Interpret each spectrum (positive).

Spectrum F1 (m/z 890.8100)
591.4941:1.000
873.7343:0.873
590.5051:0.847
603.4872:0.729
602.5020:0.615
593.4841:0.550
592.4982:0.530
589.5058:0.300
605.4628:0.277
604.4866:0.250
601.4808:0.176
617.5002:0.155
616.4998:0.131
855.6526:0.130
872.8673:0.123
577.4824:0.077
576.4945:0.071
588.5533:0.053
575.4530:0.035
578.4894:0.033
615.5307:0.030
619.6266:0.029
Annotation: Best ion formula, uncertain: C56H106NO6+. The selected precursor is its M+2 isotope peak. RT 1673 s.

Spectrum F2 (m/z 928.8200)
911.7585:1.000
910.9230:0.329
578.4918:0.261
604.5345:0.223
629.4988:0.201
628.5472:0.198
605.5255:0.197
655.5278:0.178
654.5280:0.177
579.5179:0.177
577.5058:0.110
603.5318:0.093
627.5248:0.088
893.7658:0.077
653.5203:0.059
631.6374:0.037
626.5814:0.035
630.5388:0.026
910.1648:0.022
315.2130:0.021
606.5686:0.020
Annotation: Composition C59H108NO6+; not identified further. The selected precursor is its M+2 isotope peak. RT 1673 s.

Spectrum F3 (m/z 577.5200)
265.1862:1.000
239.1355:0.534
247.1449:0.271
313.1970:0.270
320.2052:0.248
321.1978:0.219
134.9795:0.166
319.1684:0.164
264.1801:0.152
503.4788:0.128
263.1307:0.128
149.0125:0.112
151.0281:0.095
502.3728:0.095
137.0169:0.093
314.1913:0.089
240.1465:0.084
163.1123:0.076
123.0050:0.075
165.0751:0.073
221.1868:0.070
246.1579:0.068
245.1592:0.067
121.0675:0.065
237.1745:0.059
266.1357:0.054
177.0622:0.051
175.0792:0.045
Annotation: Composition C37H69O4+; not identified further. A better scan would help confirm this. Much of the strong signal is not assigned to this ion. RT 1660 s.

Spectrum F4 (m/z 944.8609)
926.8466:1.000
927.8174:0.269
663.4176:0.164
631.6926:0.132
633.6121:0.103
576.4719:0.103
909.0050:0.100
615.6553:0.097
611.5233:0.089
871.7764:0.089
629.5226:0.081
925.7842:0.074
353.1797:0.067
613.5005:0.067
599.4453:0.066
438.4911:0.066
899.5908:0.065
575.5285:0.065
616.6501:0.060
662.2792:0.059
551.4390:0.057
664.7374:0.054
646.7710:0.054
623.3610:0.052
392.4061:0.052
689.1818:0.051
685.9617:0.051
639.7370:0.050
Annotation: Best ion formula, uncertain: C60H114NO6+. RT 1661 s.

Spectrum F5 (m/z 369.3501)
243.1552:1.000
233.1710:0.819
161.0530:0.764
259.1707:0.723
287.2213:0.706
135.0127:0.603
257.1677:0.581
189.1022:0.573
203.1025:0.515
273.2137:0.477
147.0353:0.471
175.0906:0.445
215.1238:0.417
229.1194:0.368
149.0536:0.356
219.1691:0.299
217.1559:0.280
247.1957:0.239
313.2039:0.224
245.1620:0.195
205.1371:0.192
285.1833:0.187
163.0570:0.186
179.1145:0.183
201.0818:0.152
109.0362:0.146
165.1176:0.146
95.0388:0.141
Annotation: Composition C27H45+; not identified further. A better scan would help confirm this. Much of the strong signal is not assigned to this ion. RT 1667 s.

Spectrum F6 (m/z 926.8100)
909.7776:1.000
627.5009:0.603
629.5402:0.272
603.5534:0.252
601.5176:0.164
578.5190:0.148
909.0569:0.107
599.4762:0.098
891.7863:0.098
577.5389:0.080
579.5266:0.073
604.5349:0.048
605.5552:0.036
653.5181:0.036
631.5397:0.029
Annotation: Best ion formula, uncertain: C59H106NO6+. The selected precursor is its M+2 isotope peak. RT 1662 s.

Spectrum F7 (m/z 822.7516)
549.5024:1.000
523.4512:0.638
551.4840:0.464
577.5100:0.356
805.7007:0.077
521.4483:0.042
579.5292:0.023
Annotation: Best ion formula, uncertain: C51H100NO6+. A better scan would help confirm this. Much of the strong signal is not assigned to this ion. RT 1665 s.

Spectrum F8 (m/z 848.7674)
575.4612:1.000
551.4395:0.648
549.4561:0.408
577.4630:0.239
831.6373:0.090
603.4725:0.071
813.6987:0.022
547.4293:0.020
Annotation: Best ion formula, uncertain: C53H102NO6+. A better scan would help confirm this. Much of the strong signal is not assigned to this ion. RT 1662 s.

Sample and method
MS platform: LTQ Velos ETD
Sample: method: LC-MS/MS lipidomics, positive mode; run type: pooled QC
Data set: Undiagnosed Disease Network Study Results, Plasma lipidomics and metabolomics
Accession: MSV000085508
